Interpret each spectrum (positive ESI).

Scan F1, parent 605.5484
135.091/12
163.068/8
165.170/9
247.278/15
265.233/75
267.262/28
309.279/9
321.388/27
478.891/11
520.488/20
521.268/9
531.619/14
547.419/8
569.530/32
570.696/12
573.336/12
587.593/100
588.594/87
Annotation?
Ion formula C39H73O4+; adduct and structure open. This scan alone may not settle the call. Eluted at 1050 s.

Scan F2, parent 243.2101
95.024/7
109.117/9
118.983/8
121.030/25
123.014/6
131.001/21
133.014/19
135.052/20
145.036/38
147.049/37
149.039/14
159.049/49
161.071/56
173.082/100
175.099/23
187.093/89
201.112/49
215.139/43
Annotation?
Ion formula probably C18H27+. This ion alone may not settle the call. Much of the strong signal is not assigned to this ion. Eluted at 1096 s.

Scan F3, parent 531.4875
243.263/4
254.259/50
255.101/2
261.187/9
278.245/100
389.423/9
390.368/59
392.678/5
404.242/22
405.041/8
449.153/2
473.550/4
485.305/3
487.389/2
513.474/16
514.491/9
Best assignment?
Ion formula probably C34H63N2O2+. This scan alone may not settle the call. Eluted at 1182 s.

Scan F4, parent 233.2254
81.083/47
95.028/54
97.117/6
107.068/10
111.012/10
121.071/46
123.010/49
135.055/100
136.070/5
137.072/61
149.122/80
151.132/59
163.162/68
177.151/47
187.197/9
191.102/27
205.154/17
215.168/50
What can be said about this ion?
Ion formula probably C17H29+. This scan alone may not settle the call. Much of the strong signal is not assigned to this ion. Eluted at 1126 s.

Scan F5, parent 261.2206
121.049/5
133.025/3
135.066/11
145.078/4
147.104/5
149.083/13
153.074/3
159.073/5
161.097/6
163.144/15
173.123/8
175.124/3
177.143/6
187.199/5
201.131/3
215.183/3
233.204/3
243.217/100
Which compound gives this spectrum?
Ion formula C18H29O+; adduct and structure open. This scan alone may not settle the call. Much of the strong signal is not assigned to this ion. Eluted at 1149 s.

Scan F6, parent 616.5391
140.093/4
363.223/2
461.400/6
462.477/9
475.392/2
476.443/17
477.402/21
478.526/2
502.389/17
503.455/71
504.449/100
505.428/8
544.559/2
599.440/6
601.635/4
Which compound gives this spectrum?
Reads as inorganic or metal-containing ion. This scan alone may not settle the call. Estimated probability 0.74. Eluted at 1197 s.

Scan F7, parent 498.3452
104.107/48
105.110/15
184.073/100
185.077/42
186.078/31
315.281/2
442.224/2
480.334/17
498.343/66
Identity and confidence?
Ion formula C24H51NO7P+; adduct and structure open. What was isolated is the M+2 isotope of that ion. Estimated probability 0.92. Eluted at 1141 s.

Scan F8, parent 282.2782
95.085/3 C7H11+
97.101/5 C7H13+
100.075/2 C5H10NO+
109.101/3 C8H13+
111.117/4 C8H15+
114.091/4 C6H12NO+
121.101/3 C9H13+
128.107/4 C7H14NO+
135.117/5 C10H15+
142.123/3 C8H16NO+
149.132/4 C11H17+
156.138/3 C9H18NO+
163.148/3
170.154/2 C10H20NO+
177.164/2
247.242/21 C18H31+
265.252/22 C18H33O+
282.279/100 precursor
Annotation?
A weak lead: FA 18:1 amide, C18H35NO, [M+H]+. Estimated probability 0.61. Eluted at 1118 s.

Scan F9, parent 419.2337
123.080/10 C8H11O+
125.000/9 C2H6O4P+
128.953/21
140.107/3
157.133/9
163.015/12 C5H8O4P+
181.027/3
251.047/38 C12H12O4P+
307.109/100 C16H20O4P+
363.171/93 C20H28O4P+
401.311/2
402.341/2
Which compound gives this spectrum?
Ion C24H36O4P+, likely [M+H]+ of C24H35O4P; structure open. Estimated probability 0.87. Eluted at 1156 s.
Candidates for C24H35O4P [M+H]+, with the chance of each: CC(C)(C)c1ccc(OP(=O)(O)Oc2ccccc2C(C)(C)C)c(C(C)(C)C)c1 0.08; CCCCOP(=O)(Oc1ccc(C(C)(C)C)cc1)Oc1ccc(C(C)(C)C)cc1 (in silico) 0.03; CC(C)(C)c1cc(C(C)(C)C)c(OP(=O)(O)Oc2ccccc2)c(C(C)(C)C)c1 (in silico) 0.03; none of these 0.86

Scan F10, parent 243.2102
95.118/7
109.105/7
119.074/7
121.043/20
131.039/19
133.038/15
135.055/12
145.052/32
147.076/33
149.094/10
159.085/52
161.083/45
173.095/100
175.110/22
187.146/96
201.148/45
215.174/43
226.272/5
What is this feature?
Ion formula C18H27+; adduct and structure open. This scan alone may not settle the call. Much of the strong signal is not assigned to this ion. Eluted at 1164 s.

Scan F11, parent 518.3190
104.107/45 C5H14NO+
146.982/3
459.247/100 C21H41NaO7P+
518.321/28 precursor
Annotation?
Probably LPC 16:0, C24H50NO7P, as [M+Na]+. Estimated probability 0.73. Eluted at 1130 s.

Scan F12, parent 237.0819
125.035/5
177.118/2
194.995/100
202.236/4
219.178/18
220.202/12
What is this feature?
Likely calcium adduct ion: CaC8H21O3S+. This scan alone may not settle the call. Estimated probability 0.91. Eluted at 1116 s.

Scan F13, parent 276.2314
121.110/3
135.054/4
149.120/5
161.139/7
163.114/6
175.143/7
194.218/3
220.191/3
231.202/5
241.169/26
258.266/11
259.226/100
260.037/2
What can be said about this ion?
Ion formula probably C18H30NO+. Much of the strong signal is not assigned to this ion. Eluted at 1060 s.

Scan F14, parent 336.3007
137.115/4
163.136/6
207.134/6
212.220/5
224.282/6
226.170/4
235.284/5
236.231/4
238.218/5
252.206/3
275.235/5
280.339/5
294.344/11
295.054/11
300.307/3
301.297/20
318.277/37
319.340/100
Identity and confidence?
Ion formula probably C20H38N3O+. This scan alone may not settle the call. Much of the strong signal is not assigned to this ion. Eluted at 1169 s.

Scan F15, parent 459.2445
140.996/1
146.982/39 C2H5NaO4P+
168.155/1
184.125/1
197.959/1
208.124/1
223.244/1
257.249/1
263.944/1
313.273/27 C19H37O3+
314.278/2
403.204/3
415.220/6 C19H37NaO6P+
441.294/1
459.247/100 precursor
What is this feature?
Ion formula probably C21H41NaO7P+. Class: Glycerophospholipids. Estimated probability 0.59. Eluted at 1137 s.
Candidates for C21H41O7P [M+Na]+, with the chance of each: CCCCCCCCCCCCCCCC(=O)OCC(O)COP1(=O)OCCO1 (in silico) 0.12; none of these 0.88

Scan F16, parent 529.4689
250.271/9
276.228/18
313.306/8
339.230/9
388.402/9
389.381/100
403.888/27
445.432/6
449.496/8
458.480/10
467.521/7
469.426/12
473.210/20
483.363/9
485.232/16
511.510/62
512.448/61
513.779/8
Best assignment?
Ion formula probably C32H62N2NaO2+. This ion alone may not settle the call. Eluted at 1179 s.

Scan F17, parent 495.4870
97.101/3
104.106/2
135.116/4
192.161/2
219.211/7 C16H27+
237.221/7 C16H29O+
240.942/3
241.944/25
242.248/100 C15H32NO+
242.944/3
254.248/19 C16H32NO+
323.310/2
363.289/3
Identity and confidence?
Ion formula probably C31H63N2O2+. Estimated probability 0.80. Eluted at 1204 s.
Candidates for C31H62N2O2 [M+H]+, with the chance of each: N-[(pentadecanoylamino)methyl]pentadecanamide, CCCCCCCCCCCCCCC(=O)NCNC(=O)CCCCCCCCCCCCCC 0.24; none of these 0.76

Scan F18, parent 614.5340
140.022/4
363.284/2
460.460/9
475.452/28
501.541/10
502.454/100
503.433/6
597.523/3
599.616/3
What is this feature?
Ion formula probably C36H72NO6+. This scan alone may not settle the call. Eluted at 1174 s.

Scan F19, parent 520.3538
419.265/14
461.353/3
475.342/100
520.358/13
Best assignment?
Ion formula probably C30H51NO4P+. This scan alone may not settle the call. Much of the strong signal is not assigned to this ion. Eluted at 1154 s.

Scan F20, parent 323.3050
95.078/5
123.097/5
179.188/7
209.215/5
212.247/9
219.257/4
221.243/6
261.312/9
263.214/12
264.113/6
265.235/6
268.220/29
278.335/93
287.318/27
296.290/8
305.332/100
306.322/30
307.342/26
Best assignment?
Ion formula probably C20H39N2O+. This scan alone may not settle the call. Much of the strong signal is not assigned to this ion. Eluted at 1092 s.

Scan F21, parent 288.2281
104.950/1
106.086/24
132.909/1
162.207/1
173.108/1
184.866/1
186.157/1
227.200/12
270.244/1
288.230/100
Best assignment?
Ion formula probably C17H31NNaO+. This ion alone may not settle the call. Eluted at 1146 s.

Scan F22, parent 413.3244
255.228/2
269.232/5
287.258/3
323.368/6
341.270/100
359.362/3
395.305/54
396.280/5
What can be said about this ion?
Ion formula probably C24H45O5+. This scan alone may not settle the call. Eluted at 1052 s.

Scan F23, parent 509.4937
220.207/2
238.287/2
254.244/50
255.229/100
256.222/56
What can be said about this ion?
Ion formula probably C32H63N2O2+. What was isolated is the M+2 isotope of that ion. Eluted at 1180 s.

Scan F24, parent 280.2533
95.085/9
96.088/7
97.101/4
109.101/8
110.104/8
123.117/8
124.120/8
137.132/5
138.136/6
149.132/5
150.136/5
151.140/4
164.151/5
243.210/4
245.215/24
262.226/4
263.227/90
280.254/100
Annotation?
Precursor loses NH3 to 263.227. Formula: undetermined. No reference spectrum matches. Eluted at 1099 s.

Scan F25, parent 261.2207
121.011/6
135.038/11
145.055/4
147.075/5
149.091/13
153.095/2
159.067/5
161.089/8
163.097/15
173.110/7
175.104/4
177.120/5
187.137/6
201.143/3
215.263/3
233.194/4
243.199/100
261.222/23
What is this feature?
Ion formula probably C18H29O+. This scan alone may not settle the call. Much of the strong signal is not assigned to this ion. Eluted at 1088 s.

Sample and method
Sample origin: Homo sapiens
Mass spectrometer: LTQ Orbitrap Velos
Sample: treatment: MERS-CoV delta4b mutant infection; material: Calu-3 2B4 cells; method: lipidomics, positive mode; time: 7 hours
Data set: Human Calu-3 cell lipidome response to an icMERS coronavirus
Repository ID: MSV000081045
